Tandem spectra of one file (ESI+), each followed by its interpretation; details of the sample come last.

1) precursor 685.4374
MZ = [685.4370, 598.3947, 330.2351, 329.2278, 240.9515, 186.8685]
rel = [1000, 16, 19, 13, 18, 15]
Ion formula probably C42H63NaO4P+. A better scan would help confirm this. It comes off at 397 s.

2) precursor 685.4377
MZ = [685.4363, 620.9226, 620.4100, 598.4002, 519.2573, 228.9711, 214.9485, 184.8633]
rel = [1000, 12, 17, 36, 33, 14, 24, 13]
Ion formula probably C42H63NaO4P+. A better scan would help confirm this. It comes off at 401 s.

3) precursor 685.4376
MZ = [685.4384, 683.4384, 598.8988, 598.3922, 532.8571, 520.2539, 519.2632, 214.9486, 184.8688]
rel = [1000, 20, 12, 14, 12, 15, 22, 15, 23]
Ion formula probably C42H63NaO4P+. A better scan would help confirm this. It comes off at 402 s.

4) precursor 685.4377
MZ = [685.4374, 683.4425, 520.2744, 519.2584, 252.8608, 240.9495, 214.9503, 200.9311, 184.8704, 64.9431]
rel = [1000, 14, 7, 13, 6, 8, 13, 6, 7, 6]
The ion is C42H63NaO4P+. This ion alone may not settle the call. It comes off at 425 s.

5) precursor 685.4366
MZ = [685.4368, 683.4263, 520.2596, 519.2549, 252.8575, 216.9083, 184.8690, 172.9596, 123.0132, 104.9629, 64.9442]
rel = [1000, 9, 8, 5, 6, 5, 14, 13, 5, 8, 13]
Ion formula probably C37H67O7P2+. A better scan would help confirm this. It comes off at 426 s.

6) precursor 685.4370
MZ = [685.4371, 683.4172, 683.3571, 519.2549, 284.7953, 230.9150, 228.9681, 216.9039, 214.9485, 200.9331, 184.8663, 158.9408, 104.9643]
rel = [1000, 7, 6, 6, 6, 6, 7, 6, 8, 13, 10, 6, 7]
Ion formula probably C37H67O7P2+. A better scan would help confirm this. It comes off at 430 s.

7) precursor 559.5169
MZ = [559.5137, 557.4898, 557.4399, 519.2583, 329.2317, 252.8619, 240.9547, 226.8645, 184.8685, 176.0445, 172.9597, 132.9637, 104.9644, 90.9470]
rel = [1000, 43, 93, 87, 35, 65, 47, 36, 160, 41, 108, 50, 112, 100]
Reads as inorganic or metal-containing ion. Confidence 0.80. It comes off at 447 s.

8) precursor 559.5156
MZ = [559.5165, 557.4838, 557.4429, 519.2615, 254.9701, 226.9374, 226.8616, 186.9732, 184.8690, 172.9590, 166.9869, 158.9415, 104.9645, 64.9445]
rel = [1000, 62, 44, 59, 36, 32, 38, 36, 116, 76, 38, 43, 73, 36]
Reads as inorganic or metal-containing ion. Confidence 0.80. It comes off at 449 s.

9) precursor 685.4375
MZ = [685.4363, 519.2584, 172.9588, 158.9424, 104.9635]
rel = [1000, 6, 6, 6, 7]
The ion is C42H63NaO4P+. This ion alone may not settle the call. It comes off at 457 s.

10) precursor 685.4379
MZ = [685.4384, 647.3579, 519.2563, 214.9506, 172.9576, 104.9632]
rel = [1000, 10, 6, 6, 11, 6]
The ion is C42H63NaO4P+. This ion alone may not settle the call. It comes off at 459 s.

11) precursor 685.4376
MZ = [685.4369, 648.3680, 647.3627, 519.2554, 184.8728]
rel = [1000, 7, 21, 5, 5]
Ion formula probably C42H63NaO4P+. This ion alone may not settle the call. It comes off at 461 s.

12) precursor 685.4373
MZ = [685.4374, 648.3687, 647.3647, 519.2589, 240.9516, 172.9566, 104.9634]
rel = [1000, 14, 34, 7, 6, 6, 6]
Ion formula probably C42H63NaO4P+. This ion alone may not settle the call. It comes off at 462 s.

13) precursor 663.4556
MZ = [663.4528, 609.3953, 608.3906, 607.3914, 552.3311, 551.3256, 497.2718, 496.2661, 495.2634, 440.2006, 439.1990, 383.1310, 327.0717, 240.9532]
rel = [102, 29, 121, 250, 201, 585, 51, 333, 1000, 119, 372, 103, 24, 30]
The ion is C42H64O4P+. A better scan would help confirm this. It comes off at 507 s.

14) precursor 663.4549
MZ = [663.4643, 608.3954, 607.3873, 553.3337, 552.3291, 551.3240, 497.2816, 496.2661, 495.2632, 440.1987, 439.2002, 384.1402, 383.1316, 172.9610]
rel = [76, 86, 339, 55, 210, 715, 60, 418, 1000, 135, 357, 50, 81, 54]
The ion is C42H64O4P+. A better scan would help confirm this. It comes off at 509 s.

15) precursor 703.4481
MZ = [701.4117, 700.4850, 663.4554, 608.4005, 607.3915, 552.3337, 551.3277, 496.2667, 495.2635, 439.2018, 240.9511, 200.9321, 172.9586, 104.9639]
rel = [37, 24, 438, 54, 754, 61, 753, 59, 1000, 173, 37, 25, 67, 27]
Ion formula probably C42H65NaO5P+. Confidence 0.87. It comes off at 510 s.
Peak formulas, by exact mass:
495.2635 = C28H41NaO4P+
607.3915 = C38H56O4P+
663.4554 = C42H64O4P+

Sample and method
Source given for the study: Skin microbe isolates
Mass spectrometer: impact HD
Medium: TSB
Setting: human skin isolate
Material: culture extract of skin isolate
Extract: SPE HLB, 100% MeOH elution
Study: Human Skin Microbiome Isolates
Tags: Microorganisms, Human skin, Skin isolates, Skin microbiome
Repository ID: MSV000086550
